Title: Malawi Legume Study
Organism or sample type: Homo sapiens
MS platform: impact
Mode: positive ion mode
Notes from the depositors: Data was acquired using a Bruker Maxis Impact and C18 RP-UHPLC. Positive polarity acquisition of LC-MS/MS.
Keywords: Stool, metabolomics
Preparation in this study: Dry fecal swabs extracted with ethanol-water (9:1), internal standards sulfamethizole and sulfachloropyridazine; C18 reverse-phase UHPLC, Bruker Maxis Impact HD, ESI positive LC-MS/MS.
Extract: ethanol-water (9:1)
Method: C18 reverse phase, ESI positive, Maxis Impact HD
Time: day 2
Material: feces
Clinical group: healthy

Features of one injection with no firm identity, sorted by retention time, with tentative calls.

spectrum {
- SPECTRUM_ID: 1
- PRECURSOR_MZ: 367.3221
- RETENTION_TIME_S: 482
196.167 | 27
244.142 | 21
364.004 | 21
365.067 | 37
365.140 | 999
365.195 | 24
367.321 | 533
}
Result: Ion formula probably C23H43O3+. This scan alone may not settle the call. Some main peaks are unassigned, so the spectrum may be mixed.

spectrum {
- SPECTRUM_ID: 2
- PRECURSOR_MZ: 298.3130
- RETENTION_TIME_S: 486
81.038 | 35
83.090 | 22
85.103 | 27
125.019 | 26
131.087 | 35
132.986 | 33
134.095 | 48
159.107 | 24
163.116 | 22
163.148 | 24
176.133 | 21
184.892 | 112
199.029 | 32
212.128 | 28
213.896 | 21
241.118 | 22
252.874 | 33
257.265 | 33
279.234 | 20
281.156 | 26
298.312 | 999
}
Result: Ion formula probably C19H40NO+. This scan alone may not settle the call.

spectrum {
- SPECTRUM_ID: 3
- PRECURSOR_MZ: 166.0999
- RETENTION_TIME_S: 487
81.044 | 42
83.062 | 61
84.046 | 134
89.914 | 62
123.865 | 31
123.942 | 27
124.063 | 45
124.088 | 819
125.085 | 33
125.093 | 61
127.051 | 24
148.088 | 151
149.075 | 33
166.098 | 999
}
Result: Ion C8H12N3O+, likely [M+H]+ of C8H11N3O; structure open.
Assigned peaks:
  166.098 C8H12N3O+ precursor
  148.088 C8H10N3+ (loss of H2O)
  124.088 C6H10N3+ (loss of C2H2O)
  83.062 C4H7N2+ (loss of C4H5NO)
  81.044 C4H5N2+ (loss of C4H7NO)
Ranked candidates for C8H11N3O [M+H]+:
  N-(2,4-diaminophenyl)acetamide, CC(=O)Nc1ccc(N)cc1N 6%
  CC(=O)Nc1ccc(C)c(N)n1 (in silico) 5%
  CC(=O)Nc1nc(N)ccc1C (in silico) 4%
  CC(=O)Nc1cc(C)cc(N)n1 (in silico) 4%
  other 81%

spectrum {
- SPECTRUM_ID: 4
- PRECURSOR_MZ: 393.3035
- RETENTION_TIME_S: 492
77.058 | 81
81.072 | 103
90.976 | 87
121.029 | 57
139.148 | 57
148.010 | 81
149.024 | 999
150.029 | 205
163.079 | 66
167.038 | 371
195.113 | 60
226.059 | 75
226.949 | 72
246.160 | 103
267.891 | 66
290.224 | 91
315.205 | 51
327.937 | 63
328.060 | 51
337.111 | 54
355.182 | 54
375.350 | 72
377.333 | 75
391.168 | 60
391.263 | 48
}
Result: Ion formula probably C24H41O4+. This scan alone may not settle the call.
Assigned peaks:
  149.024 C8H5O3+
  139.148 C10H19+
  121.029 C7H5O2+

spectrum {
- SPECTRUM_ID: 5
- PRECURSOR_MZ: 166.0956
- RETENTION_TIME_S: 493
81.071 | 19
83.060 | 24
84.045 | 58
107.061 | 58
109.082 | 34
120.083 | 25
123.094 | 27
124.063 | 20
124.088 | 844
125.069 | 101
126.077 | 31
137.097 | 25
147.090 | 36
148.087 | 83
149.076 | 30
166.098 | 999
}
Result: Ion C8H12N3O+, likely [M+H]+ of C8H11N3O; structure open.
Assigned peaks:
  166.098 C8H12N3O+ precursor
  148.087 C8H10N3+ (loss of H2O)
  124.088 C6H10N3+ (loss of C2H2O)
  107.061 C6H7N2+ (loss of C2H5NO)
  84.045 C4H6NO+ (loss of C4H6N2)
Ranked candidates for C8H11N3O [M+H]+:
  CC(=O)Nc1ccc(C)c(N)n1 (in silico) 8%
  CC(=O)Nc1cc(C)cc(N)n1 (in silico) 4%
  CC(=O)Nc1nc(N)ccc1C (in silico) 3%
  other 85%

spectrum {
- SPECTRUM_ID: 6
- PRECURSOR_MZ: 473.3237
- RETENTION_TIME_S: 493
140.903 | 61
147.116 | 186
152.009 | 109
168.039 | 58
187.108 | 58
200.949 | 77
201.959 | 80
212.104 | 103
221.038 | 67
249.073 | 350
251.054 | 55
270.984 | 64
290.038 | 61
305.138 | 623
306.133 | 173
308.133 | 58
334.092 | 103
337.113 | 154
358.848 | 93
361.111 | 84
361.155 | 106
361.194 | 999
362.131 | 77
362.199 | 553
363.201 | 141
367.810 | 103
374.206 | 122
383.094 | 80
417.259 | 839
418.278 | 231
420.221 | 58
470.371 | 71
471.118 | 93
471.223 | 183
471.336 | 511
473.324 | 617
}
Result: Ion formula probably C29H45O5+. This scan alone may not settle the call. Some main peaks are unassigned, so the spectrum may be mixed.

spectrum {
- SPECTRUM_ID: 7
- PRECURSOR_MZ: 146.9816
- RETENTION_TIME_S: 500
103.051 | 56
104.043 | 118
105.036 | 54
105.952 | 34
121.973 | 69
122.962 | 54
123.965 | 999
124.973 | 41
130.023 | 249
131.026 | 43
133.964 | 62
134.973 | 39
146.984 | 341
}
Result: Likely inorganic or metal-containing ion.

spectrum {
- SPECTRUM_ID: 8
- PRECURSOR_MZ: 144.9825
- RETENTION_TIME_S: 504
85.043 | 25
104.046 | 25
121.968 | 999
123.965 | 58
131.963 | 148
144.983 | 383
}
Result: Likely inorganic or metal-containing ion.

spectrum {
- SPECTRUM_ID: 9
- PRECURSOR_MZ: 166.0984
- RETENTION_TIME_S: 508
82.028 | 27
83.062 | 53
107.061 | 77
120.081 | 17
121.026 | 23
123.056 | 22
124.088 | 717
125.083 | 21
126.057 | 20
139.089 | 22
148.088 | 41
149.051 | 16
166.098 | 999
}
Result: Ion C8H12N3O+, likely [M+H]+ of C8H11N3O; structure open.
Assigned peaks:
  166.098 C8H12N3O+ precursor
  148.088 C8H10N3+ (loss of H2O)
  124.088 C6H10N3+ (loss of C2H2O)
  107.061 C6H7N2+ (loss of C2H5NO)
Ranked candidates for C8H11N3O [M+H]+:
  N-(2,4-diaminophenyl)acetamide, CC(=O)Nc1ccc(N)cc1N 6%
  CC(=O)Nc1ccc(C)c(N)n1 (in silico) 5%
  CC(=O)Nc1nc(N)ccc1C (in silico) 4%
  CC(=O)Nc1cc(C)cc(N)n1 (in silico) 4%
  other 81%

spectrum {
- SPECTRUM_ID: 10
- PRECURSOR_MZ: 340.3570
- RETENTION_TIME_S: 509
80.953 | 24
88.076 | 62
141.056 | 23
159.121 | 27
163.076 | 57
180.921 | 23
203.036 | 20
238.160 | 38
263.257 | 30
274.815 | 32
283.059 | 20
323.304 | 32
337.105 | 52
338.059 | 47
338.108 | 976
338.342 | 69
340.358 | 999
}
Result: Ion formula probably C22H46NO+. This scan alone may not settle the call.

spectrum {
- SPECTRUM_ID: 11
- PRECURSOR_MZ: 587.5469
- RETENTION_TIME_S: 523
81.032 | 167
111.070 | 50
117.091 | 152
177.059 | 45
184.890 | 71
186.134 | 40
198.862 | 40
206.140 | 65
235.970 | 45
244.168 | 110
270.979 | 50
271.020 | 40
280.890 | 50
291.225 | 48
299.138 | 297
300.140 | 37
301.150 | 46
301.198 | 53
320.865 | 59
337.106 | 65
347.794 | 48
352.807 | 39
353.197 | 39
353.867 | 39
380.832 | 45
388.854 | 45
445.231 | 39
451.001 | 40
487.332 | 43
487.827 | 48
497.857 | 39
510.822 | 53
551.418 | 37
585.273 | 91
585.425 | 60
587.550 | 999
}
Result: Ion formula probably C36H72N2NaO2+. Another ion of the same compound would help confirm this.

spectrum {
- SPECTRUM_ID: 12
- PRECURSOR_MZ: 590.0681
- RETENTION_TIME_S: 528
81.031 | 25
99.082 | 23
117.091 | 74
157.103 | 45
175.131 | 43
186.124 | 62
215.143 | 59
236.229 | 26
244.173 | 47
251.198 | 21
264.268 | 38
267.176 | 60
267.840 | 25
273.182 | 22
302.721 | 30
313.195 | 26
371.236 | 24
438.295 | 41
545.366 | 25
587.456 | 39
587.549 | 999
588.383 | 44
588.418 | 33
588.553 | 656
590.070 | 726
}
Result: Likely inorganic or metal-containing ion. This scan alone may not settle the call.

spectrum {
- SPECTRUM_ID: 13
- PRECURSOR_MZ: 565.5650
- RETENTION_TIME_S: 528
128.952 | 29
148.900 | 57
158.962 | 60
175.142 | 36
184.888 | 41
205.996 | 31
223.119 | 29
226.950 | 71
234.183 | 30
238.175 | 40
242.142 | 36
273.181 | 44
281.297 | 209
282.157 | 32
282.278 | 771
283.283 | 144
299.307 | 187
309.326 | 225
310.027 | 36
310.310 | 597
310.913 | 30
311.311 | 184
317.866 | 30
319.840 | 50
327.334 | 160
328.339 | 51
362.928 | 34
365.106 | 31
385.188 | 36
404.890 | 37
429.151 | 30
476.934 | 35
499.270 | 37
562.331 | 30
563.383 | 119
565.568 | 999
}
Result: [M+H]+ of C36H72N2O2; probably N-[2-(hexadecanoylamino)ethyl]octadecanamide, CCCCCCCCCCCCCCCCCC(=O)NCCNC(=O)CCCCCCCCCCCCCCC or a near isomer. Class: Fatty Acyls. This scan alone may not settle the call.
Assigned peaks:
  565.568 C36H73N2O2+ precursor
  310.310 C20H40NO+
  309.326 C20H41N2+
  299.307 C18H39N2O+
  282.278 C18H36NO+
  281.297 C18H37N2+
Ranked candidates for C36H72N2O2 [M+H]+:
  N-[2-(hexadecanoylamino)ethyl]octadecanamide, CCCCCCCCCCCCCCCCCC(=O)NCCNC(=O)CCCCCCCCCCCCCCC 74%
  other 26%

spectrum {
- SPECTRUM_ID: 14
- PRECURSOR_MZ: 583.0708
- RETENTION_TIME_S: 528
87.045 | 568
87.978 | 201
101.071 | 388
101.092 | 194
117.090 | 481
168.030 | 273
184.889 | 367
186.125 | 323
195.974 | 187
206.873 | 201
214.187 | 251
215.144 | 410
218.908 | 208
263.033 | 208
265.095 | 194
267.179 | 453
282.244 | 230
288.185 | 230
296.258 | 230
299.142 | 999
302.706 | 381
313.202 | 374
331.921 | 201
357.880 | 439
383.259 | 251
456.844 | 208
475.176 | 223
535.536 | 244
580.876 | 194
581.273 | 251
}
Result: Likely inorganic or metal-containing ion. This scan alone may not settle the call.

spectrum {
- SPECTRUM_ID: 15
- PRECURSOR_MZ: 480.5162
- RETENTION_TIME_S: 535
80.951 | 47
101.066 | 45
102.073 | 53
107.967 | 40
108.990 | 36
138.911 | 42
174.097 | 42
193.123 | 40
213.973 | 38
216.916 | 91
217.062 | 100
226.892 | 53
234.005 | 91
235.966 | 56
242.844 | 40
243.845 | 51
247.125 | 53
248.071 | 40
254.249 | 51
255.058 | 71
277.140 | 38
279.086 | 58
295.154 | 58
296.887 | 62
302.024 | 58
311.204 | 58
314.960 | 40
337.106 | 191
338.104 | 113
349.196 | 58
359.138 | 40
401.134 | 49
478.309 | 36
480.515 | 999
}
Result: Ion formula probably C32H66NO+. This scan alone may not settle the call.

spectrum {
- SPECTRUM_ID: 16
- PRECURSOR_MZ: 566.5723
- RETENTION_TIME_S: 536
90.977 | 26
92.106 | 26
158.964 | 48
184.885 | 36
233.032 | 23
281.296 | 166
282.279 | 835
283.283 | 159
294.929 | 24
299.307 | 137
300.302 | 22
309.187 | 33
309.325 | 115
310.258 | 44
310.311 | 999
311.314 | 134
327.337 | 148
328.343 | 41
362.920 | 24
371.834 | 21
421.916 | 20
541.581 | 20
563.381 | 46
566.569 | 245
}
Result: Tentatively N-[2-(hexadecanoylamino)ethyl]octadecanamide, CCCCCCCCCCCCCCCCCC(=O)NCCNC(=O)CCCCCCCCCCCCCCC or a related isomer (C36H72N2O2, [M+H]+). The selected precursor is its M+1 isotope peak.
